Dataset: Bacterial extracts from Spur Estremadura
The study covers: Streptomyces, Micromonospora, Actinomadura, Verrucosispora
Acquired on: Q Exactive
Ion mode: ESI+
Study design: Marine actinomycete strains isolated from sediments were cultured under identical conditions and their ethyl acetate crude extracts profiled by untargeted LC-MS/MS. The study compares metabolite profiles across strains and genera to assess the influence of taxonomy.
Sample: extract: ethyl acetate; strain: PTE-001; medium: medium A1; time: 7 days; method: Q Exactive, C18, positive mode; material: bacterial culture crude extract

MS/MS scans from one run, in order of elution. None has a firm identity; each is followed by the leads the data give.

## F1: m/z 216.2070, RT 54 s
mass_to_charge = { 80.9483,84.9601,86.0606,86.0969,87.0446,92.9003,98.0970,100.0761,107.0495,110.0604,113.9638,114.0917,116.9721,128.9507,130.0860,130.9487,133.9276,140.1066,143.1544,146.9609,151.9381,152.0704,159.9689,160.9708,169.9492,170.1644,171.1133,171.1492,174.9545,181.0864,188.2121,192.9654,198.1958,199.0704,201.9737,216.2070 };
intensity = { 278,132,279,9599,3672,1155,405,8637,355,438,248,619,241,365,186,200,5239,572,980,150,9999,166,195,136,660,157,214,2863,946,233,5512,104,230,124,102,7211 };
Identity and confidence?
Ion formula probably C11H26N3O+.
Assigned peaks: m/z 216.2070 C11H26N3O+ (precursor); m/z 188.2121 C10H26N3+ (CO lost); m/z 171.1492 C9H19N2O+ (C2H7N lost); m/z 143.1544 C8H19N2+ (C3H7NO lost); m/z 114.0917 C6H12NO+; m/z 110.0604 C6H8NO+; m/z 100.0761 C5H10NO+; m/z 98.0970 C6H12N+; m/z 86.0969 C5H12N+

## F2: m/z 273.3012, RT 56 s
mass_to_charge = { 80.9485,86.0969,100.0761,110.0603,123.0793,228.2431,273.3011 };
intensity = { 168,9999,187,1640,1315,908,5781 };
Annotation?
Ranked ion formulas (unconfirmed): C15H37N4+ 0.65. The first would be C15H36N4 as [M+H]+. Assuming C15H37N4+: main product ions: 228.2431 C13H30N3+, 86.0969 C5H12N+.

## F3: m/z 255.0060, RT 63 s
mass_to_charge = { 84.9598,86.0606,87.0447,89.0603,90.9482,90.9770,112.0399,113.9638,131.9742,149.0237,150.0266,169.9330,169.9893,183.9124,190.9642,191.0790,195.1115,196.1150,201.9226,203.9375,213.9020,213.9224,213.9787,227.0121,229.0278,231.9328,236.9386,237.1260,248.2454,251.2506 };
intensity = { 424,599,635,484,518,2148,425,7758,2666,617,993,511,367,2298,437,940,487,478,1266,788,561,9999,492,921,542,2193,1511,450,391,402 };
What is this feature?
Reads as inorganic or metal-containing ion.

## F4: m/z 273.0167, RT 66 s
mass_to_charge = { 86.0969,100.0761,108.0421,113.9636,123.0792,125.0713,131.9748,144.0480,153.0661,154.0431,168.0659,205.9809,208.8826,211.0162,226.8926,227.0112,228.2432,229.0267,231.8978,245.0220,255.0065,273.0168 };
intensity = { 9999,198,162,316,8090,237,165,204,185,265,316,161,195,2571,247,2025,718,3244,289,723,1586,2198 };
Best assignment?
Neutral losses: H2O to 255.0065, CO2 to 229.0267, CH2O2 to 227.0112.

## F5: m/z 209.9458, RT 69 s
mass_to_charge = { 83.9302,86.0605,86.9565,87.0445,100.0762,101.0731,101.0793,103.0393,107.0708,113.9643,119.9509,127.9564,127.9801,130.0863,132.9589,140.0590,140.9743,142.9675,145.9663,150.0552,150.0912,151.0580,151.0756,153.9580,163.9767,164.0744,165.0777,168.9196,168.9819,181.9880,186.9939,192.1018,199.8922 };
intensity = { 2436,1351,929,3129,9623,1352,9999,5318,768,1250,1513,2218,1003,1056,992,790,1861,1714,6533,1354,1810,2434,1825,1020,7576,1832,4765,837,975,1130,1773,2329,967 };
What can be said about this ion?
Unknown.

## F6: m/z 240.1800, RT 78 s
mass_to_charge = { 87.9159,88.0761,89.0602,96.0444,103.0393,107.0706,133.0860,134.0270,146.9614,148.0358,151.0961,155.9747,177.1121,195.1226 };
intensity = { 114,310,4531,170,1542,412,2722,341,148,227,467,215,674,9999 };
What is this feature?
[M+NH4]+ of C10H22O5, probably 3,6,9,12-Tetraoxatetradecan-1-ol, CCOCCOCCOCCOCCO. Class: Organooxygen compounds.
Ranked candidates for C10H22O5 [M+NH4]+: 3,6,9,12-Tetraoxatetradecan-1-ol, CCOCCOCCOCCOCCO: 72%; something else: 28%
Assigned peaks: m/z 195.1226 C8H19O5+ (C2H7N lost); m/z 177.1121 C8H17O4+ (C2H9NO lost); m/z 151.0961 C6H15O4+ (*OCCOCCOCCO); m/z 107.0706 C4H11O3+ (*OCCOCCO); m/z 103.0393 C4H7O3+; m/z 89.0602 C4H9O2+

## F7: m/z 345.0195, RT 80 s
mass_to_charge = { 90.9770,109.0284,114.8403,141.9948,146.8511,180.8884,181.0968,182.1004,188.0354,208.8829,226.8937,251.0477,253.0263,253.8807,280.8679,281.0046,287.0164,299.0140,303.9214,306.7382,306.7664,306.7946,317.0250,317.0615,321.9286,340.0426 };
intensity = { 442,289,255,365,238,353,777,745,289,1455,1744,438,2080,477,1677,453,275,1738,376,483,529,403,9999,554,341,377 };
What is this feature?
Neutral losses: CO to 317.0250, CH2O2 to 299.0140. Ranked ion formulas (unconfirmed): C14H14ClO6S+ 0.12.

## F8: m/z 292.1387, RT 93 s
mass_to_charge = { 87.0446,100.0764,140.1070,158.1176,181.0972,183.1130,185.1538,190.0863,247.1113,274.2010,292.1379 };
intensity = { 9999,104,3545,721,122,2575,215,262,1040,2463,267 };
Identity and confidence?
Fragments with one fitting formula: 158.1176 C8H16NO2+, 140.1070 C8H14NO+.
